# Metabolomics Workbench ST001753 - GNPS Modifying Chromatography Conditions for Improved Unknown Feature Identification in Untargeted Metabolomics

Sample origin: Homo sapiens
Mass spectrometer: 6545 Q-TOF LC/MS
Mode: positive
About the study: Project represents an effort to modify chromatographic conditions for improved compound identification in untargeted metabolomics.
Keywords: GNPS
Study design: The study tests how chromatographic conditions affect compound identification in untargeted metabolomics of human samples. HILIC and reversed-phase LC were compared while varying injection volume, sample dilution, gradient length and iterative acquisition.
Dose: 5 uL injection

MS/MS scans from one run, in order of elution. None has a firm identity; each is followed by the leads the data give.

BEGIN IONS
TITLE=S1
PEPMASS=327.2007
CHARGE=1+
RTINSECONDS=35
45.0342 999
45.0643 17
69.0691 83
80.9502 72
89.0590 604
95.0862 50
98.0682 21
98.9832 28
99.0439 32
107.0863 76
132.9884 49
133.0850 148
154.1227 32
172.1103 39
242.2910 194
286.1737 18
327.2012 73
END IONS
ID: Likely heptaethylene glycol, OCCOCCOCCOCCOCCOCCOCCO or a close isomer (C14H30O8, [M+H]+). Likely class: Organooxygen compounds. Estimated probability 0.81.
Chance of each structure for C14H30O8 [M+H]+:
heptaethylene glycol, OCCOCCOCCOCCOCCOCCOCCO: 0.44
something else: 0.56
Peak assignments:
327.2012: C14H31O8+ (precursor)
133.0850: C6H13O3+ loss of C8H18O5
107.0863: C8H11+
95.0862: C7H11+
89.0590: C4H9O2+
69.0691: C5H9+
45.0342: C2H5O+

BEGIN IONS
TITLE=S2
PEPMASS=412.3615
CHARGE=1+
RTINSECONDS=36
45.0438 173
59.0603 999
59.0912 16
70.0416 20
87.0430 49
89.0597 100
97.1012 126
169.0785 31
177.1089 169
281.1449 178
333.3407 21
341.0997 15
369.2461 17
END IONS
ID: By mass alone: 97.1012 C7H13+, 89.0597 C4H9O2+, 59.0603 C2H7N2+. No formula scored well. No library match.

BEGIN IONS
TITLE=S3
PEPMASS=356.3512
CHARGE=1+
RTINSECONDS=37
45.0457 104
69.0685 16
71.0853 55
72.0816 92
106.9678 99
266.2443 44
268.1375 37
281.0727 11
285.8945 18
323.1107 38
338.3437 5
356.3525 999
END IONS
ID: Tentative composition C22H46NO2+.

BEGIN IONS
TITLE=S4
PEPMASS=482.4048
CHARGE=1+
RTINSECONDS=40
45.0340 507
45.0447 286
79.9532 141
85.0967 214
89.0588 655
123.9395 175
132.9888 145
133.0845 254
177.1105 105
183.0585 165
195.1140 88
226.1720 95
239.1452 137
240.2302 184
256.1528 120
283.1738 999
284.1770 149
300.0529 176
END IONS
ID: C25H56NO7+; most likely C25H52O7 as [M+NH4]+. No structure assigned. This scan alone may not settle the call. Estimated probability 0.78.
Chance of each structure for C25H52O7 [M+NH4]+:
CCCCCCCCCCCCCOCCOCCOCCOCCOCCOCCO: 0.09
CCCCCCCCCCCC(C)OCCOCCOCCOCCOCCOCCO (in silico): 0.05
something else: 0.86
Peak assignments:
283.1738: C12H27O7+ loss of C13H29N
240.2302: C15H30NO+
45.0340: C2H5O+

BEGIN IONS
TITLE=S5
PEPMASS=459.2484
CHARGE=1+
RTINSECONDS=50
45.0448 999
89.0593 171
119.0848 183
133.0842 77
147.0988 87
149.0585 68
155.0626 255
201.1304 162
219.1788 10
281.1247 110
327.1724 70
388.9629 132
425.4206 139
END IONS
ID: By mass alone: 119.0848 C9H11+, 89.0593 C4H9O2+. Commonly read as 89.0593 (polyethylene glycol unit), though other structures fit. No formula scored well. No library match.

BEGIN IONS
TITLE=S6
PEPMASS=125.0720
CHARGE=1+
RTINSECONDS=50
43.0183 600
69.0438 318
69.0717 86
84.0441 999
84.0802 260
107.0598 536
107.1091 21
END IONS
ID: By mass alone: 107.0598 C6H7N2+, 84.0441 C4H6NO+, 69.0438 C3H5N2+, 43.0183 C2H3O+. Commonly read as 84.0441 (glutamate or glutamine fragment), though other structures fit. No formula scored well. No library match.

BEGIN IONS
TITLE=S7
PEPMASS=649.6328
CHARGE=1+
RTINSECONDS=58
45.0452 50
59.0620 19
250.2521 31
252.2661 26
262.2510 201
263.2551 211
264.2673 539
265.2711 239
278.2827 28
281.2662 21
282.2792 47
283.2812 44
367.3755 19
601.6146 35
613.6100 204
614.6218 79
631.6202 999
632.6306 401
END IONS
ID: Tentatively the lipid Cer 42:2;O2 (C42H81NO3, [M+H]+). What was isolated is the M+1 isotope of that ion. Estimated probability 0.56.

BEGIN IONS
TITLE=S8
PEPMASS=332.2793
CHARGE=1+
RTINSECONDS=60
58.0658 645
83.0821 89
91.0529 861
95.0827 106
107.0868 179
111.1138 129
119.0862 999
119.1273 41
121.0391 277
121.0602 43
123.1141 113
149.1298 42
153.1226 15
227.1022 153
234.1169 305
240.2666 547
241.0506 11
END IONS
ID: Candidate ion formulas, none certain: C18H38NO4+ (46% of fragment height). Assuming C18H38NO4+: fragments: 240.2666 C16H34N+, 119.0862 C9H11+, 91.0529 C7H7+. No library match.

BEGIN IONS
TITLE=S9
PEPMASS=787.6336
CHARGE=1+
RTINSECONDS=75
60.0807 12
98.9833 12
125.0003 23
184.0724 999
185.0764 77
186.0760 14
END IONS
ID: Tentative composition C44H88N2O7P+. Estimated probability 0.58.
Peak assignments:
184.0724: C5H15NO4P+

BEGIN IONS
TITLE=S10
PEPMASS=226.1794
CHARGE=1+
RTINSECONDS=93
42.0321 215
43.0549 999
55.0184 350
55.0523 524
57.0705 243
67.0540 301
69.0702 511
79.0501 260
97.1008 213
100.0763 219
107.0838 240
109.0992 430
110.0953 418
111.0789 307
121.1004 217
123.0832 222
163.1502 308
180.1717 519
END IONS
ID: C13H24NO2+; most likely C13H23NO2 as [M+H]+. No structure assigned. Estimated probability 0.85.
Peak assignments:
121.1004: C9H13+ loss of C4H11NO2
110.0953: C7H12N+ loss of C6H12O2
100.0763: C5H10NO+ loss of C8H14O
97.1008: C7H13+ loss of C6H11NO2
69.0702: C5H9+ loss of C8H15NO2
67.0540: C5H7+ loss of C8H17NO2
57.0705: C4H9+ loss of C9H15NO2
55.0184: C3H3O+ loss of C10H21NO
43.0549: C3H7+ loss of C10H17NO2

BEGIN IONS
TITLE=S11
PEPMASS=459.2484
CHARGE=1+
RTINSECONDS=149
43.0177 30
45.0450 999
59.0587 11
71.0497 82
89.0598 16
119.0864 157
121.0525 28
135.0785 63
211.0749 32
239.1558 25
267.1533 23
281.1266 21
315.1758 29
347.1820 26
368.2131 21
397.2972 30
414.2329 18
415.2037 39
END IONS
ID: By mass alone: 119.0864 C9H11+, 71.0497 C4H7O+. No formula scored well. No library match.

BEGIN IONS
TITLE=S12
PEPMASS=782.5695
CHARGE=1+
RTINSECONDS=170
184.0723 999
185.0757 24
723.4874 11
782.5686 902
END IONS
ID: C44H81NO8P+; most likely C44H80NO8P as [M+H]+. No structure assigned. Likely class: Glycerophospholipids. Estimated probability 0.81.
Peak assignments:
782.5686: C44H81NO8P+ (precursor)
184.0723: C5H15NO4P+

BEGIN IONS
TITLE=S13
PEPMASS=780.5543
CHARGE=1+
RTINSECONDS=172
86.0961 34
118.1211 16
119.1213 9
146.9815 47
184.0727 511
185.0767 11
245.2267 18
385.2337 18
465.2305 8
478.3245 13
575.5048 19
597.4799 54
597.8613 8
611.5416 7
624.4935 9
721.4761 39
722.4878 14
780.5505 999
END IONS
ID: Tentative composition C42H80NNaO8P+. Likely class: Glycerophospholipids. Estimated probability 0.62.
Peak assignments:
780.5505: C42H80NNaO8P+ (precursor)
721.4761: C39H71NaO8P+ loss of C3H9N
146.9815: C2H5NaO4P+
86.0961: C5H12N+

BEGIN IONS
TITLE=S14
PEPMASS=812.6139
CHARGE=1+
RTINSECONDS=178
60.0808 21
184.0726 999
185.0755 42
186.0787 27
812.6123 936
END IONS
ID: Tentative composition C46H87NO8P+. Estimated probability 0.89.
Peak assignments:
812.6123: C46H87NO8P+ (precursor)
184.0726: C5H15NO4P+

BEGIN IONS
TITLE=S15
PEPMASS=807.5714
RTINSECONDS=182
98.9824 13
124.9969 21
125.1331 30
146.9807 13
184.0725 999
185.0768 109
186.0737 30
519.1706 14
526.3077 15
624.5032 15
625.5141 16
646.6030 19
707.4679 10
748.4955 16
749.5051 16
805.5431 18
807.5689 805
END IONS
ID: Probably PC 38:6, C46H80NO8P, as [M+H]+. What was isolated is the M+1 isotope of that ion. Estimated probability 0.87.

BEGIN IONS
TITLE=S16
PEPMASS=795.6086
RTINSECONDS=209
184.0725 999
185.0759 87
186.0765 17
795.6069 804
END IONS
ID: Probably PC O-38:5, C46H84NO7P, as [M+H]+. What was isolated is the M+1 isotope of that ion. Estimated probability 0.89.

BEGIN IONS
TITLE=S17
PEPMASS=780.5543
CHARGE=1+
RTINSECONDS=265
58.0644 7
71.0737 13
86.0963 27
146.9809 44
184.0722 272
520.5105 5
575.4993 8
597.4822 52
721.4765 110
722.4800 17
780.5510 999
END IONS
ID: Tentative composition C42H80NNaO8P+. Likely class: Glycerophospholipids. Estimated probability 0.62.
Peak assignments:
780.5510: C42H80NNaO8P+ (precursor)
721.4765: C39H71NaO8P+ loss of C3H9N
146.9809: C2H5NaO4P+
86.0963: C5H12N+

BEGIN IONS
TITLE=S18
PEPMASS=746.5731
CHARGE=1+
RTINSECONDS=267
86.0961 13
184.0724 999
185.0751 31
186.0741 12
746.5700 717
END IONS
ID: Tentative composition C41H81NO8P+. Likely class: Glycerophospholipids. Estimated probability 0.67.
Peak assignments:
746.5700: C41H81NO8P+ (precursor)
184.0724: C5H15NO4P+

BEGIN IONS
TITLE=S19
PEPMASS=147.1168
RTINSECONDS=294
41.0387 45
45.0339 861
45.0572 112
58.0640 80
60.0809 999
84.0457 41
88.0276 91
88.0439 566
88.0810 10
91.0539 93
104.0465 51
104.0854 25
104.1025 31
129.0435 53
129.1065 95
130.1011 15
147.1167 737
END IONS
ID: Neutral losses: C3H9N to 88.0439. By mass alone: 91.0539 C7H7+. No formula scored well. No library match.

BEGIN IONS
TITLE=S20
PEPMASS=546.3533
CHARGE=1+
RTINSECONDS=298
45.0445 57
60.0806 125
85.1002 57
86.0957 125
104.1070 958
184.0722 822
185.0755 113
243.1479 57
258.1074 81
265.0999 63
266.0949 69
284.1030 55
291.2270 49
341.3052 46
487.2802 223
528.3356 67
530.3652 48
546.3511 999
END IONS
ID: Tentative composition C26H54NNaO7P+. Likely class: Glycerophospholipids. Estimated probability 0.67.
Peak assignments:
546.3511: C26H54NNaO7P+ (precursor)
487.2802: C23H45NaO7P+ loss of C3H9N
341.3052: C21H41O3+
291.2270: C17H32NaO2+
104.1070: C5H14NO+
86.0957: C5H12N+
85.1002: C6H13+
60.0806: C3H10N+

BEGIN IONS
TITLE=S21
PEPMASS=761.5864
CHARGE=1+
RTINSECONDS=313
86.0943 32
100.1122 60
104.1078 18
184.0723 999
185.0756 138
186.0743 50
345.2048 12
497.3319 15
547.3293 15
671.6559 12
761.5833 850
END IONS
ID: Probably PC 34:1, C42H82NO8P, as [M+H]+. What was isolated is the M+1 isotope of that ion. Estimated probability 0.87.

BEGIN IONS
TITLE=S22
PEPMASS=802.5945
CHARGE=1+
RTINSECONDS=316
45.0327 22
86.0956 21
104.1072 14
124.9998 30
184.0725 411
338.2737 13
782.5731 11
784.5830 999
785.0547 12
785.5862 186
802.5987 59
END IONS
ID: C44H85NO9P+; most likely C44H84NO9P as [M+H]+. No structure assigned. Likely class: Glycerophospholipids. Estimated probability 0.80.
Peak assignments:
802.5987: C44H85NO9P+ (precursor)
784.5830: C44H83NO8P+ loss of H2O
184.0725: C5H15NO4P+

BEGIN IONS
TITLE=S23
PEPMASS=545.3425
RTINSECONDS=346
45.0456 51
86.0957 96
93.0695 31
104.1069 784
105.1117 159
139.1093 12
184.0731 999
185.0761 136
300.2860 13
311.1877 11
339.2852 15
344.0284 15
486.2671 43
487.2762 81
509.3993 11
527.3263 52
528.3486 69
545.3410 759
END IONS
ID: By mass alone: 104.1069 C5H14NO+, 86.0957 C5H12N+. Commonly read as 104.1069 (choline), though other structures fit. No formula scored well. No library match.

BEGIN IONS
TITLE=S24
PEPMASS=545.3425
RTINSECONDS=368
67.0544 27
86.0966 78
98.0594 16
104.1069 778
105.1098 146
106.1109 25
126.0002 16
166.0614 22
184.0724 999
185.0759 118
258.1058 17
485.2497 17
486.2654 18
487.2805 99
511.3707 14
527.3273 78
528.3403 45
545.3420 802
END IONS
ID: By mass alone: 104.1069 C5H14NO+, 86.0966 C5H12N+. Commonly read as 104.1069 (choline), though other structures fit. No formula scored well. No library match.

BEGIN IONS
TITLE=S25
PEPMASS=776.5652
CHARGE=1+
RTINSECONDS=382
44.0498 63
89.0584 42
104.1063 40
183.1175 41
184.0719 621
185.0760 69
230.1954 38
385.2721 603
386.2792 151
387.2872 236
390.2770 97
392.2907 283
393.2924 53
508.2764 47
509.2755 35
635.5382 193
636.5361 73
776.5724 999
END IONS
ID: By mass alone: 104.1063 C5H14NO+, 89.0584 C4H9O2+, 44.0498 C2H6N+. No formula scored well. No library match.
